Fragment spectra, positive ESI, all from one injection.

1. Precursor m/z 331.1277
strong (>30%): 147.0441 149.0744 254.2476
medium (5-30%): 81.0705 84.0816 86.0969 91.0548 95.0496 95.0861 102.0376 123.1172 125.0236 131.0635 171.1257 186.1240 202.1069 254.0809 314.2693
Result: Best ion formula, uncertain: C16H16N6NaO+. Retention 8.8 min.

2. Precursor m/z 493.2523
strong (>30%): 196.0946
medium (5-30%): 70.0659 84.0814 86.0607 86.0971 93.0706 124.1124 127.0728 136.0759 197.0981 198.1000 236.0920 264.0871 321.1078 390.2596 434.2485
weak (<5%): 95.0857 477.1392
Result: Low-mass fragments fit 136.0759 C8H10NO+, 124.1124 C8H14N+, 93.0706 C7H9+, 86.0971 C5H12N+, 86.0607 C4H8NO+, 84.0814 C5H10N+. Retention 8.9 min.

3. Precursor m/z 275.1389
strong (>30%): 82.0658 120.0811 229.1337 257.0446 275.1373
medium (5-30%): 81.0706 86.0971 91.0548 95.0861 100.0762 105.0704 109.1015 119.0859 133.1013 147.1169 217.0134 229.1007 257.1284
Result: Ion C15H19N2O3+, likely [M+H]+ of C15H18N2O3; structure open. Likely class: Carboxylic acids and derivatives. Retention 8.9 min.
Chance of each structure for C15H18N2O3 [M+H]+: O=C(O)C(Cc1ccccc1)NC(=O)C1CCC=CN1 (in silico): 0.11 | not listed: 0.89
Annotated peaks: 81.0706 C6H9+ (loss of C9H10N2O3) | 82.0658 C5H8N+ (loss of C10H11NO3) | 86.0971 C5H12N+ (loss of C10H7NO3) | 91.0548 C7H7+ (loss of C8H12N2O3) | 95.0861 C7H11+ (loss of C8H8N2O3) | 100.0762 C5H10NO+ (loss of C10H9NO2) | 105.0704 C8H9+ (loss of C7H10N2O3) | 109.1015 C8H13+ (loss of C7H6N2O3) | 119.0859 C9H11+ (loss of C6H8N2O3) | 120.0811 C8H10N+ (loss of C7H9NO3) | 133.1013 C10H13+ (loss of C5H6N2O3) | 147.1169 C11H15+ (loss of C4H4N2O3) | 229.1337 C14H17N2O+ (loss of CH2O2) | 257.1284 C15H17N2O2+ (loss of H2O) | 275.1373 precursor

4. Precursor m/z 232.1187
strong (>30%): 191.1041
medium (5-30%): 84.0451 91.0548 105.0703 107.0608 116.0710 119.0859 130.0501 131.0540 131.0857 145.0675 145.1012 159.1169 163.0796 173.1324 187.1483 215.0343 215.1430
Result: Low-mass fragments fit 159.1169 C12H15+, 130.0501 C5H8NO3+, 116.0710 C5H10NO2+, 107.0608 C6H7N2+, 84.0451 C4H6NO+. Retention 8.9 min.

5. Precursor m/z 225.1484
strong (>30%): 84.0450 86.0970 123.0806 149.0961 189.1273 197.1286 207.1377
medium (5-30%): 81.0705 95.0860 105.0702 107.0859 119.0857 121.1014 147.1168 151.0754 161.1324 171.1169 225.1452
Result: Precursor loses H2O to 207.1377, 2 H2O to 189.1273, 3 H2O to 171.1169, CH2O2 + H2O to 161.1324. Low-mass fragments fit 161.1324 C12H17+, 149.0961 C10H13O+, 147.1168 C11H15+, 123.0806 C8H11O+, 121.1014 C9H13+, 119.0857 C9H11+, 107.0859 C8H11+, 105.0702 C8H9+, 95.0860 C7H11+, 86.0970 C5H12N+, 81.0705 C6H9+. Retention 8.9 min.

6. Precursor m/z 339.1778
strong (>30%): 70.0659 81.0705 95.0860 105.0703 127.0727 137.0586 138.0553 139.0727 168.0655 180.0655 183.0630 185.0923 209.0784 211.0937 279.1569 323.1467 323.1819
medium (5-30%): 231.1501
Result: Precursor loses C2H4O2 to 279.1569. Low-mass fragments fit 138.0553 C7H8NO2+, 105.0703 C8H9+, 95.0860 C7H11+, 81.0705 C6H9+. Retention 8.9 min.

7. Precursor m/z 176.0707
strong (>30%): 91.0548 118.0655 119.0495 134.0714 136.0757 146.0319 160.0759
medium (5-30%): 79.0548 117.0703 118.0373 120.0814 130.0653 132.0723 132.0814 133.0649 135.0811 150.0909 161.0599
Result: The ion is C10H10NO2+. Retention 8.9 min.
Annotated peaks: 79.0548 C6H7+ (loss of C4H3NO2) | 91.0548 C7H7+ (loss of C3H3NO2) | 117.0703 C9H9+ (loss of CHNO2) | 118.0655 C8H8N+ (loss of C2H2O2) | 119.0495 C8H7O+ (loss of C2H3NO) | 120.0814 C8H10N+ (loss of C2O2) | 130.0653 C9H8N+ (loss of CH2O2) | 132.0814 C9H10N+ (loss of CO2) | 133.0649 C9H9O+ (loss of HNCO)

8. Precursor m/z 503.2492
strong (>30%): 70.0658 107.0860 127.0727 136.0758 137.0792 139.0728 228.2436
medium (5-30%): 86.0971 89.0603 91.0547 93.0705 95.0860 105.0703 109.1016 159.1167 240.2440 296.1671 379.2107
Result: Ion C25H35N4O7+, likely [M+H]+ of C25H34N4O7; structure open. Likely class: Polypeptides. This scan alone may not settle the call. Retention 9.0 min.
Annotated peaks: 70.0658 C4H8N+ | 86.0971 C5H12N+ | 91.0547 C7H7+ | 93.0705 C7H9+ | 95.0860 C7H11+ | 105.0703 C8H9+ | 107.0860 C8H11+ | 109.1016 C8H13+ | 136.0758 C8H10NO+ | 159.1167 C12H15+ | 379.2107 C19H29N3O5+•

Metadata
Source given for the study: Streptomyces
MS platform: Q Exactive
Extract: methanol
Title: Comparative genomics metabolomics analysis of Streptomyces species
